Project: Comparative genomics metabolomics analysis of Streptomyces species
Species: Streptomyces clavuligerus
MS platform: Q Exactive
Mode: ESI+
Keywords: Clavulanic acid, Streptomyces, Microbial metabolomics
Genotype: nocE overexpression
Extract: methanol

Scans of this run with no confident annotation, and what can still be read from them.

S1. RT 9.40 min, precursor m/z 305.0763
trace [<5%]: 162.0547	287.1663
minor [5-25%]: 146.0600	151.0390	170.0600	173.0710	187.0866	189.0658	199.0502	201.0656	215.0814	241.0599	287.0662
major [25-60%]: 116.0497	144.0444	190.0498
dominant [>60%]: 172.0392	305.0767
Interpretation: Tentatively 2-(2-oxo-1,2-dihydroquinoline-4-carboxamido)succinic acid, O=C(O)CC(NC(=O)c1cc(O)nc2ccccc12)C(=O)O or a related isomer (C14H12N2O6, [M+H]+). Likely class: Carboxylic acids and derivatives. Estimated probability 0.50.
Peak assignments: 305.0767 = precursor | 287.0662 = C14H11N2O5+ loss of H2O | 215.0814 = C12H11N2O2+ loss of C2H2O4 | 201.0656 = C11H9N2O2+ loss of C3H4O4 | 199.0502 = C11H7N2O2+ loss of C3H6O4 | 190.0498 = C10H8NO3+ loss of C4H5NO3 | 189.0658 = C10H9N2O2+ loss of C4H4O4 | 187.0866 = C11H11N2O+ loss of C3H2O5 | 173.0710 = C10H9N2O+ loss of C4H4O5 | 172.0392 = C10H6NO2+ loss of C4H7NO4 | 170.0600 = C11H8NO+ loss of C3H5NO5 | 162.0547 = C9H8NO2+ loss of C5H5NO4 | 151.0390 = C8H7O3+ loss of C6H6N2O3 | 146.0600 = C9H8NO+ loss of C5H5NO5 | 144.0444 = C9H6NO+ loss of C5H7NO5 | 116.0497 = C8H6N+ loss of C6H7NO6
Structure candidates for C14H12N2O6 [M+H]+, most likely first: 2-(2-oxo-1,2-dihydroquinoline-4-carboxamido)succinic acid, O=C(O)CC(NC(=O)c1cc(O)nc2ccccc12)C(=O)O: 30% | not listed: 70%

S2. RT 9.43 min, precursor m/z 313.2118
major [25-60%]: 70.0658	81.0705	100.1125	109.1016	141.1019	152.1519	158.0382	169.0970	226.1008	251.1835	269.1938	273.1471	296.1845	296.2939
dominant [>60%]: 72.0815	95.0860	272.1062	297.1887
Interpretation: Ion formula C16H29N2O4+; adduct and structure open. This scan alone may not settle the call. Estimated probability 0.97.
Peak assignments: 169.0970 = C8H13N2O2+ loss of C8H16O2 | 141.1019 = C7H13N2O+ loss of C9H16O3 | 109.1016 = C8H13+ | 100.1125 = C6H14N+ | 95.0860 = C7H11+ | 81.0705 = C6H9+ | 72.0815 = C4H10N+ | 70.0658 = C4H8N+

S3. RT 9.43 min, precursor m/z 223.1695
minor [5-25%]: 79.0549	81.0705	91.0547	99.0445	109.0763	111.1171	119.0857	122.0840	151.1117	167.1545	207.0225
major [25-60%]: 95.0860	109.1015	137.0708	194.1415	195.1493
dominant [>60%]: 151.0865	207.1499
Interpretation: Tentative composition C14H23O2+. Much of the strong signal is not assigned to this ion.

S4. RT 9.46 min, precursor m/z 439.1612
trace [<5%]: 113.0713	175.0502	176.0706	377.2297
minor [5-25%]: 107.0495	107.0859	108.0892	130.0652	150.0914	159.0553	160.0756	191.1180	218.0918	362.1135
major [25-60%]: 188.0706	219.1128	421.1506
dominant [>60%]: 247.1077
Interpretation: Tentatively O-thaxtomin A, CN1C(=O)C(O)(Cc2ccccc2O)N(C)C(=O)C1Cc1c[nH]c2cccc([N+](=O)[O-])c12 or a related isomer (C22H22N4O6, [M+H]+). Likely class: Carboxylic acids and derivatives. Estimated probability 0.51.
Peak assignments: 421.1506 = C22H21N4O5+ loss of H2O | 362.1135 = C20H16N3O4+ loss of C2H7NO2 | 247.1077 = C13H15N2O3+ loss of C9H8N2O3 | 219.1128 = C12H15N2O2+ | 218.0918 = C11H12N3O2+ | 191.1180 = C11H15N2O+ | 188.0706 = C11H10NO2+ | 176.0706 = C10H10NO2+ | 175.0502 = C9H7N2O2+ | 160.0756 = C10H10NO+ | 159.0553 = C9H7N2O+ | 150.0914 = C9H12NO+ | 130.0652 = C9H8N+ | 113.0713 = C5H9N2O+ | 107.0859 = C8H11+ | 107.0495 = C7H7O+

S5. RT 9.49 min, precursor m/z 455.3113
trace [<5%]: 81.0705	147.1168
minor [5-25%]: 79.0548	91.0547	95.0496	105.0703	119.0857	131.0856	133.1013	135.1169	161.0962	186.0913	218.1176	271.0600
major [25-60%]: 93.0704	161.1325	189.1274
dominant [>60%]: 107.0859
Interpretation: Tentative composition C24H43N2O6+. Another ion of the same compound would help confirm this. Estimated probability 0.82.
Peak assignments: 218.1176 = C13H16NO2+ | 189.1274 = C13H17O+ | 186.0913 = C12H12NO+ | 161.1325 = C12H17+ | 161.0962 = C11H13O+ | 147.1168 = C11H15+ | 135.1169 = C10H15+ | 133.1013 = C10H13+ | 131.0856 = C10H11+ | 119.0857 = C9H11+ | 107.0859 = C8H11+ | 105.0703 = C8H9+ | 95.0496 = C6H7O+ | 93.0704 = C7H9+ | 91.0547 = C7H7+ | 81.0705 = C6H9+ | 79.0548 = C6H7+

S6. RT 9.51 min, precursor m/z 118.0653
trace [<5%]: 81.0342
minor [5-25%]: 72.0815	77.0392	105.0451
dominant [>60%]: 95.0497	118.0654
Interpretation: Tentative composition C8H8N+. This scan alone may not settle the call.

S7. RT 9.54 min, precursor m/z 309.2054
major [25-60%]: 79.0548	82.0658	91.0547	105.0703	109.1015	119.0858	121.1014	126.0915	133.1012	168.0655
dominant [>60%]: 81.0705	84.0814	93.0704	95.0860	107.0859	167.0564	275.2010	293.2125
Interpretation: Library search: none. No formula scored well. By mass alone: 167.0564 C6H7N4O2+, 133.1012 C10H13+, 121.1014 C9H13+, 119.0858 C9H11+, 109.1015 C8H13+, 107.0859 C8H11+, 105.0703 C8H9+, 95.0860 C7H11+, 93.0704 C7H9+, 91.0547 C7H7+, 84.0814 C5H10N+, 81.0705 C6H9+, 79.0548 C6H7+. Often a marker: 91.0547 (benzyl or tropylium), 84.0814 (lysine or pipecolate immonium); isomers are possible.

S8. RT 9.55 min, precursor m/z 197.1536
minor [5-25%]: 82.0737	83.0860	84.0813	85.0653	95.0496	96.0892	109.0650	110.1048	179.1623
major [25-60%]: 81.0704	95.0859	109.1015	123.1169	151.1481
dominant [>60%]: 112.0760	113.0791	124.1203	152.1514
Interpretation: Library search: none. No formula scored well. Losses from the precursor: CH2O2 to 151.1481. By mass alone: 151.1481 C11H19+, 123.1169 C9H15+, 109.1015 C8H13+, 109.0650 C7H9O+, 95.0859 C7H11+, 95.0496 C6H7O+, 85.0653 C5H9O+, 83.0860 C6H11+, 81.0704 C6H9+.

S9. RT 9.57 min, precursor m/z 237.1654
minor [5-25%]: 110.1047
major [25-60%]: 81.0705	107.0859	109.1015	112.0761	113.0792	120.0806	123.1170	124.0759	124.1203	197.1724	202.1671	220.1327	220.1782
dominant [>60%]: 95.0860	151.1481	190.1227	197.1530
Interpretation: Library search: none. No formula scored well. By mass alone: 151.1481 C11H19+, 123.1170 C9H15+, 107.0859 C8H11+, 81.0705 C6H9+.

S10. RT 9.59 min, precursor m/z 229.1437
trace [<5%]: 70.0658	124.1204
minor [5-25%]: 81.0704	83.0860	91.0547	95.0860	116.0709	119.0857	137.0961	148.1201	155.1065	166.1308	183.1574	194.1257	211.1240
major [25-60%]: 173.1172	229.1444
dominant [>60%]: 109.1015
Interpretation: C12H21O4+; most likely C12H20O4 as [M+H]+. No structure assigned. Estimated probability 0.88.
Peak assignments: 229.1444 = precursor | 173.1172 = C9H17O3+ loss of C3H4O | 155.1065 = C9H15O2+ loss of C3H6O2 | 137.0961 = C9H13O+ loss of C3H8O3 | 119.0857 = C9H11+ loss of C3H10O4 | 109.1015 = C8H13+ loss of C4H8O4 | 95.0860 = C7H11+ loss of C5H10O4 | 91.0547 = C7H7+ loss of C5H14O4 | 83.0860 = C6H11+ loss of C6H10O4 | 81.0704 = C6H9+ loss of C6H12O4

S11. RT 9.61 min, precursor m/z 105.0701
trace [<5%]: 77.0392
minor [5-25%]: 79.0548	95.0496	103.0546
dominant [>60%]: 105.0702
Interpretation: Ion formula C8H9+; adduct and structure open.

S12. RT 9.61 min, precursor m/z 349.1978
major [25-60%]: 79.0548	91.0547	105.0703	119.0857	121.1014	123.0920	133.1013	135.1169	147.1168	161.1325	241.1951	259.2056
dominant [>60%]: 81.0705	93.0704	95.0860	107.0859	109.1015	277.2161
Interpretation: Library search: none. No formula scored well. By mass alone: 161.1325 C12H17+, 147.1168 C11H15+, 135.1169 C10H15+, 133.1013 C10H13+, 123.0920 C7H11N2+, 121.1014 C9H13+, 119.0857 C9H11+, 109.1015 C8H13+, 107.0859 C8H11+, 105.0703 C8H9+, 95.0860 C7H11+, 93.0704 C7H9+, 91.0547 C7H7+, 81.0705 C6H9+, 79.0548 C6H7+. Often a marker: 91.0547 (benzyl or tropylium); isomers are possible.

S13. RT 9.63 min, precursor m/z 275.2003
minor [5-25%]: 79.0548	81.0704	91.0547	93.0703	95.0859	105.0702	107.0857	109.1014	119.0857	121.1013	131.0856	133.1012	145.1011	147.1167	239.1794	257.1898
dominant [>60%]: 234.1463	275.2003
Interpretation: Ion formula C18H27O2+; adduct and structure open. Estimated probability 1.00.
Peak assignments: 275.2003 = precursor | 257.1898 = C18H25O+ loss of H2O | 239.1794 = C18H23+ loss of 2 H2O | 147.1167 = C11H15+ loss of C7H12O2 | 145.1011 = C11H13+ loss of C7H14O2 | 133.1012 = C10H13+ loss of C8H14O2 | 131.0856 = C10H11+ loss of C8H16O2 | 121.1013 = C9H13+ loss of C9H14O2 | 119.0857 = C9H11+ loss of C9H16O2 | 109.1014 = C8H13+ loss of C10H14O2 | 107.0857 = C8H11+ loss of C10H16O2 | 105.0702 = C8H9+ loss of C10H18O2 | 95.0859 = C7H11+ loss of C11H16O2 | 93.0703 = C7H9+ loss of C11H18O2 | 91.0547 = C7H7+ loss of C11H20O2 | 81.0704 = C6H9+ loss of C12H18O2 | 79.0548 = C6H7+ loss of C12H20O2

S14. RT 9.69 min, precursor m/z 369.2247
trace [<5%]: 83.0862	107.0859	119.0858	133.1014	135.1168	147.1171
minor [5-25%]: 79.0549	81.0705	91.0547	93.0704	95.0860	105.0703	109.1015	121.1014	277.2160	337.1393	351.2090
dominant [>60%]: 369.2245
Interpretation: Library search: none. No formula scored well. By mass alone: 147.1171 C11H15+, 135.1168 C10H15+, 133.1014 C10H13+, 121.1014 C9H13+, 119.0858 C9H11+, 109.1015 C8H13+, 107.0859 C8H11+, 105.0703 C8H9+, 95.0860 C7H11+, 93.0704 C7H9+, 91.0547 C7H7+. Often a marker: 91.0547 (benzyl or tropylium); isomers are possible.

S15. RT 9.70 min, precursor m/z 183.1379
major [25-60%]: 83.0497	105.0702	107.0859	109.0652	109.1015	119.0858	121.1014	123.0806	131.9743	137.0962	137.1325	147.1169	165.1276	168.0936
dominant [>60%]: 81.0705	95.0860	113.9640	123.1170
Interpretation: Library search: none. No formula scored well. Losses from the precursor: 2 H2O to 147.1169, CH2O2 to 137.1325, C2H6O to 137.0962, C2H4O2 to 123.1170. By mass alone: 165.1276 C11H17O+, 137.1325 C10H17+, 137.0962 C9H13O+, 123.1170 C9H15+, 123.0806 C8H11O+, 121.1014 C9H13+, 109.1015 C8H13+, 109.0652 C7H9O+, 107.0859 C8H11+, 95.0860 C7H11+, 83.0497 C5H7O+, 81.0705 C6H9+.

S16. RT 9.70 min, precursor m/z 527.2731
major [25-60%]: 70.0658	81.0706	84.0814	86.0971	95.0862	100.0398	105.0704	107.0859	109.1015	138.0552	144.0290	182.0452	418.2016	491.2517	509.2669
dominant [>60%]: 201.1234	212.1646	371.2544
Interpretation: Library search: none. No formula scored well. Losses from the precursor: 2 H2O to 491.2517. By mass alone: 144.0290 C5H6NO4+, 138.0552 C7H8NO2+, 109.1015 C8H13+, 107.0859 C8H11+, 105.0704 C8H9+, 100.0398 C4H6NO2+.

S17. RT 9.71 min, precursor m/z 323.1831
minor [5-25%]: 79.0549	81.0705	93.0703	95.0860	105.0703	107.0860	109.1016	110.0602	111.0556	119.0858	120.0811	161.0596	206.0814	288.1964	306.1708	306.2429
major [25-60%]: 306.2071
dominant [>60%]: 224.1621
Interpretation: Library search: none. No formula scored well. By mass alone: 120.0811 C8H10N+, 119.0858 C9H11+, 111.0556 C5H7N2O+, 110.0602 C6H8NO+, 109.1016 C8H13+, 107.0860 C8H11+, 105.0703 C8H9+, 95.0860 C7H11+, 93.0703 C7H9+.

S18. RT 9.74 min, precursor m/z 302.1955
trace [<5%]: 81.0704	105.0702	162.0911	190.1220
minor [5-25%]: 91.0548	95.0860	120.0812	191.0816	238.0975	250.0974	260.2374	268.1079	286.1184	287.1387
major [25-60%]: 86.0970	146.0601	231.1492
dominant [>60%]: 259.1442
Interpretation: Tentative composition C15H28NO5+. This scan alone may not settle the call. Much of the strong signal is not assigned to this ion.

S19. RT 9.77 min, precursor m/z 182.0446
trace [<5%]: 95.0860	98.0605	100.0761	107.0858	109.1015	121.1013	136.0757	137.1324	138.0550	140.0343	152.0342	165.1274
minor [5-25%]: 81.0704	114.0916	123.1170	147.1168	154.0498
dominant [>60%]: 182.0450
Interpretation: Tentative composition C8H8NO4+. This spectrum alone may not be enough to confirm it.

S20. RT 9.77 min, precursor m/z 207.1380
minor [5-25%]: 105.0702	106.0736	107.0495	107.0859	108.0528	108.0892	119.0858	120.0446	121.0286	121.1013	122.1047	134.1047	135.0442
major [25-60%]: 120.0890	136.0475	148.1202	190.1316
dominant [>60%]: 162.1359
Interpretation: C13H19O2+; most likely C13H18O2 as [M+H]+. No structure assigned. Much of the strong signal is not assigned to this ion.

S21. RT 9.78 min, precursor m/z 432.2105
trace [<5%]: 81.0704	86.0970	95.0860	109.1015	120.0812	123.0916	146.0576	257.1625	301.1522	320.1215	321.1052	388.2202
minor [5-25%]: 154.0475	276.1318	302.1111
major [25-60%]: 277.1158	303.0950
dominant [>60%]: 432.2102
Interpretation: C20H31N3NaO6+; most likely C20H31N3O6 as [M+Na]+. No structure assigned. Estimated probability 0.81.
Peak assignments: 432.2102 = precursor | 388.2202 = C19H31N3NaO4+ loss of CO2 | 321.1052 = C13H18N2NaO6+ loss of C7H13N | 320.1215 = C13H19N3NaO5+ loss of C7H12O | 303.0950 = C13H16N2NaO5+ loss of C7H15NO | 302.1111 = C13H17N3NaO4+ loss of C7H14O2 | 301.1522 = C15H22N2NaO3+ loss of C5H9NO3 | 277.1158 = C12H18N2NaO4+ loss of C8H13NO2 | 276.1318 = C12H19N3NaO3+ loss of C8H12O3 | 257.1625 = C14H22N2NaO+ loss of C6H9NO5 | 154.0475 = C5H9NNaO3+ | 123.0916 = C7H11N2+ | 95.0860 = C7H11+ | 86.0970 = C5H12N+

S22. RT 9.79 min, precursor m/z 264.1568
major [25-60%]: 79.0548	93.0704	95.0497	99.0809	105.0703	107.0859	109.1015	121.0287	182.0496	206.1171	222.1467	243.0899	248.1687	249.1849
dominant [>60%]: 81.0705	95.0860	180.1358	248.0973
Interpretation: Tentative composition C13H23NNaO3+. Another ion of the same compound would help confirm this. Estimated probability 0.88.
Peak assignments: 222.1467 = C11H21NNaO2+ loss of C2H2O | 180.1358 = C9H19NNaO+ loss of C4H4O2 | 121.0287 = C7H5O2+ loss of C6H18NNaO | 109.1015 = C8H13+ loss of C5H10NNaO3 | 107.0859 = C8H11+ loss of C5H12NNaO3 | 105.0703 = C8H9+ loss of C5H14NNaO3 | 99.0809 = C6H11O+ loss of C7H12NNaO2 | 95.0860 = C7H11+ loss of C6H12NNaO3 | 95.0497 = C6H7O+ loss of C7H16NNaO2 | 93.0704 = C7H9+ loss of C6H14NNaO3 | 81.0705 = C6H9+ loss of C7H14NNaO3 | 79.0548 = C6H7+ loss of C7H16NNaO3

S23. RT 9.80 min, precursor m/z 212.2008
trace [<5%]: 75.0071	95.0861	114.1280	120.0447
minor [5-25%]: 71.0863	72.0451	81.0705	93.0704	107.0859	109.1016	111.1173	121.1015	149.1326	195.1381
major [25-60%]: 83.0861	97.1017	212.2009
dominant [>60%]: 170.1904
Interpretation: C13H26NO+; most likely C13H25NO as [M+H]+. No structure assigned. Estimated probability 0.89.
Peak assignments: 212.2009 = precursor | 170.1904 = C11H24N+ loss of C2H2O | 149.1326 = C11H17+ loss of C2H9NO | 111.1173 = C8H15+ loss of C5H11NO | 109.1016 = C8H13+ loss of C5H13NO | 107.0859 = C8H11+ loss of C5H15NO | 97.1017 = C7H13+ loss of C6H13NO | 95.0861 = C7H11+ loss of C6H15NO | 93.0704 = C7H9+ loss of C6H17NO | 83.0861 = C6H11+ loss of C7H15NO | 81.0705 = C6H9+ loss of C7H17NO | 72.0451 = C3H6NO+ loss of C10H20 | 71.0863 = C5H11+ loss of C8H15NO
Structure candidates for C13H25NO [M+H]+, most likely first: N-undec-10-enylacetamide, C=CCCCCCCCCCNC(C)=O: 45% | not listed: 55%

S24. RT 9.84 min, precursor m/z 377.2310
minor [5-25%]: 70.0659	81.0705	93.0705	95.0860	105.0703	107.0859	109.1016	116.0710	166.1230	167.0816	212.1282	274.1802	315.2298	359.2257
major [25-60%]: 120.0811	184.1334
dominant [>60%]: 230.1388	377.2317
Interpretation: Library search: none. No formula scored well. By mass alone: 167.0816 C8H11N2O2+, 166.1230 C10H16NO+, 120.0811 C8H10N+, 116.0710 C5H10NO2+, 109.1016 C8H13+, 107.0859 C8H11+, 105.0703 C8H9+, 95.0860 C7H11+, 93.0705 C7H9+. Often a marker: 120.0811 (phenylalanine immonium); isomers are possible.

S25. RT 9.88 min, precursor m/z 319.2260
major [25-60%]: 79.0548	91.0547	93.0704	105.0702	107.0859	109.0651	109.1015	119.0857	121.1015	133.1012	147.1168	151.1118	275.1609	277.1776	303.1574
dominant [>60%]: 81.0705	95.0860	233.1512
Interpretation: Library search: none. No formula scored well. By mass alone: 151.1118 C10H15O+, 147.1168 C11H15+, 133.1012 C10H13+, 121.1015 C9H13+, 119.0857 C9H11+, 109.1015 C8H13+, 109.0651 C7H9O+, 107.0859 C8H11+, 105.0702 C8H9+, 95.0860 C7H11+, 93.0704 C7H9+, 91.0547 C7H7+, 81.0705 C6H9+, 79.0548 C6H7+. Often a marker: 91.0547 (benzyl or tropylium); isomers are possible.
